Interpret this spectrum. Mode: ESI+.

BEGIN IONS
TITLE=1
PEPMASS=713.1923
105.0336 11 C7H5O+
129.0580 11
149.0625 40
150.0659 11
197.0128 16
211.1469 17 C16H19+
215.0233 23
241.1454 11
261.0267 10
267.0551 21
337.1027 11
371.0753 11 C19H15O8+
389.0920 11
399.0747 100 C13H19O14+
400.0838 26
401.1877 11
417.0837 49
418.0857 26
END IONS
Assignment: Best ion formula, uncertain: C31H37O19+. Estimated probability 0.56. Observed at 319 s.

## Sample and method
Organism or sample type: Homo sapiens
Acquired on: maXis
Study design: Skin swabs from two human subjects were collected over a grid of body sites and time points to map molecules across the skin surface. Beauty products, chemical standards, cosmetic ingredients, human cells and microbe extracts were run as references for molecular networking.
This injection: material: skin swab
Dataset: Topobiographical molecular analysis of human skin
